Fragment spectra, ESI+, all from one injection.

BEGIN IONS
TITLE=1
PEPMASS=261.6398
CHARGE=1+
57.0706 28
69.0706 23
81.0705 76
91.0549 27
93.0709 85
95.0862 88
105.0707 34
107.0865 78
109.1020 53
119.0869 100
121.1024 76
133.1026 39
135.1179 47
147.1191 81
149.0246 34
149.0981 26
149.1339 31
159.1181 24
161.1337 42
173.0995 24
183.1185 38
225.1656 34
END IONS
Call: Fragments with one fitting formula: 57.0706 C4H9+. Observed at 247 s.

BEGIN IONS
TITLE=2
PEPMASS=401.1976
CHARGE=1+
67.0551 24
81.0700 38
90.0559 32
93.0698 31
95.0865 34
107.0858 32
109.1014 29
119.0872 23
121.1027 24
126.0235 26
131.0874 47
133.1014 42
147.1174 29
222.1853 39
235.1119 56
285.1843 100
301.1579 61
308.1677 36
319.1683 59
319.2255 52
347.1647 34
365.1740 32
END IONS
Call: Mass differences fit 3 H2O to 347.1647. Fragments with one fitting formula: 147.1174 C11H15+, 133.1014 C10H13+, 109.1014 C8H13+, 107.0858 C8H11+, 95.0865 C7H11+, 93.0698 C7H9+, 90.0559 C3H8NO2+, 81.0700 C6H9+, 67.0551 C5H7+. Observed at 252 s.

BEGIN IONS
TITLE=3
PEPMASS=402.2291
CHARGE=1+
81.0708 5 C6H9+
90.0550 30 C3H8NO2+
93.0707 6 C7H9+
95.0856 7 C7H11+
105.0709 5 C8H9+
109.1024 5 C8H13+
119.0869 5
121.1026 6
126.0235 5
131.0857 21 C10H11+
133.1014 17 C10H13+
135.1184 5
145.1030 5
171.0831 6
191.1073 11 C12H15O2+
209.1200 5
239.1794 7 C18H23+ loss of C5H9NO5
285.1561 5
285.1843 100 C19H25O2+ loss of C4H7NO3
286.1874 25
331.1737 5
349.1805 14 C23H25O3+ loss of 2 H2O + NH3
END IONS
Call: Best ion formula, uncertain: C23H32NO5+. Observed at 256 s.
Structure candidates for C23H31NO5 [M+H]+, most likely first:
CC(NC(=O)C(C)c1ccc2c(c1)CCC1C(C)(C(=O)O)CCCC21C)C(=O)O (in silico) (0.12)
none of these (0.88)

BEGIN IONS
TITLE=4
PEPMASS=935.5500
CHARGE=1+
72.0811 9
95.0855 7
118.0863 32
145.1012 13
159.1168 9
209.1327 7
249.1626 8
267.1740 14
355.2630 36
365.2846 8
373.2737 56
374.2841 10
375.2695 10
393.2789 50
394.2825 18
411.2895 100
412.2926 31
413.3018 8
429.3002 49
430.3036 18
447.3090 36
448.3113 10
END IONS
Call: Fragments with one fitting formula: 159.1168 C12H15+, 145.1012 C11H13+, 118.0863 C5H12NO2+, 95.0855 C7H11+, 72.0811 C4H10N+. Observed at 260 s.

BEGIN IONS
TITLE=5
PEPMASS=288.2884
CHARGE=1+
57.0703 6 C4H9+
70.0656 4 C4H8N+
71.0859 6 C5H11+
81.0700 4 C6H9+
83.0863 2 C6H11+
85.1022 3 C6H13+
88.0757 14 C4H10NO+
95.0855 4 C7H11+ loss of C10H27NO2
105.0708 1
106.0863 31 C4H12NO2+ loss of C13H26
107.0858 1
109.1017 2 C8H13+ loss of C9H25NO2
121.1026 3
123.1181 1
133.1024 1
145.1035 2
147.1189 2
159.1183 1
161.1346 2
253.1992 2
271.2091 3
288.2889 100 precursor
END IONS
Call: Best ion formula, uncertain: C17H38NO2+. Observed at 274 s.
Structure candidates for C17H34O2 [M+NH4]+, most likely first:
Methyl hexadecanoate, CCCCCCCCCCCCCCCC(=O)OC (0.28)
FA 17:0, CCCCCCCCCCCCCCCCC(=O)O (0.05)
none of these (0.67)

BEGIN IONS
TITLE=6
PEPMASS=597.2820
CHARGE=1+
126.0220 24 C2H8NO3S+
147.1169 3
149.1325 3
161.1323 4
175.1481 4 C13H19+
180.1019 100 C10H14NO2+
181.1053 17
201.1640 7 C15H21+
208.0638 8 C7H14NO4S+
215.1794 6 C16H23+
303.1699 3
304.1730 3
305.1845 6
319.2417 3
321.2568 3
337.2519 5
339.2678 6 C24H35O+
462.2675 6
463.2699 4 C23H43O7S+ loss of C3H6N2O2S
464.2829 40
465.2863 13
482.2930 3
END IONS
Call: Likely Taurochenodeoxycholic acid 3-sulfate, CC(CCC(=O)NCCS(=O)(=O)O)C1CCC2C3C(O)CC4CC(OS(=O)(=O)O)CCC4(C)C3CCC12C or a close isomer (C26H45NO9S2, [M+NH4]+). Observed at 277 s.
Structure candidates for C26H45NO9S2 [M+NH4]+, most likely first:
Taurochenodeoxycholic acid 3-sulfate, CC(CCC(=O)NCCS(=O)(=O)O)C1CCC2C3C(O)CC4CC(OS(=O)(=O)O)CCC4(C)C3CCC12C (0.44)
Taurochenodeoxycholic acid 7-sulfate, CC(CCC(=O)NCCS(=O)(=O)O)C1CCC2C3C(OS(=O)(=O)O)CC4CC(O)CCC4(C)C3CCC12C (0.08)
taurodeoxycholic acid 3-sulfate, CC(CCC(=O)NCCS(=O)(=O)O)C1CCC2C3CCC4CC(OS(=O)(=O)O)CCC4(C)C3CC(O)C12C (0.07)
none of these (0.41)

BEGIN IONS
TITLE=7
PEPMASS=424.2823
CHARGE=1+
55.0547 5 C4H7+
60.0812 15 C3H10N+
69.0702 10 C5H9+
81.0700 8 C6H9+
83.0856 8 C6H11+
84.0809 6 C5H10N+
85.0285 100 C4H5O2+
86.0327 5
95.0855 8 C7H11+
97.1012 6 C7H13+
109.1011 7 C8H13+
144.1025 5 C7H14NO2+
147.1189 4
149.0961 18 C10H13O+
155.0104 5 C5H8KO3+
252.2682 46 C17H34N+ loss of C5H9KO4
253.2716 10
270.2786 23 C17H36NO+ loss of C5H7KO3
271.2818 4
355.2628 7 C19H40KO3+ loss of C3H3NO
373.2720 4
406.2719 10 C22H41KNO3+ loss of H2O
END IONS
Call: Probably CAR 15:0, C22H43NO4, as [M+K]+. Another ion of the same compound would help confirm this. Observed at 308 s.

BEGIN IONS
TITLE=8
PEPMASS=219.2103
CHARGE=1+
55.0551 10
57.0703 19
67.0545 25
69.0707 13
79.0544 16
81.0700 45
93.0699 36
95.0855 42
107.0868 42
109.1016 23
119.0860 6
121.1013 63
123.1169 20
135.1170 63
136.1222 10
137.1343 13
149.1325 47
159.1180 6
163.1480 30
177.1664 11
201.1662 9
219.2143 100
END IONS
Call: Mass differences fit C4H8 to 163.1480. Tentative formulas, best first: C16H27+ 0.83. Assuming C16H27+: fragment formulas: 163.1480 C12H19+, 149.1325 C11H17+, 135.1170 C10H15+, 123.1169 C9H15+, 121.1013 C9H13+, 119.0860 C9H11+, 109.1016 C8H13+, 107.0868 C8H11+, 95.0855 C7H11+, 93.0699 C7H9+, 81.0700 C6H9+, 79.0544 C6H7+, 69.0707 C5H9+, 67.0545 C5H7+, 57.0703 C4H9+, 55.0551 C4H7+. Observed at 315 s.

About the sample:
Sample origin: Mus musculus
Mass spectrometer: Q-Exactive
Preparation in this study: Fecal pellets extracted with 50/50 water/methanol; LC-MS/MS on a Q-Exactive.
Material: feces
Medium: high-fat diet
Time: collection 3
Dose: 4 weeks
Treatment: intermittent hypoxia (IHH)
Extract: 50/50 water/methanol
Genotype: LDLR knockout
Cage: 10
Latitude and longitude as deposited: 32.84 N, 117.26 W
Setting: In chamber
Project: Mouse Fecal Metabolites
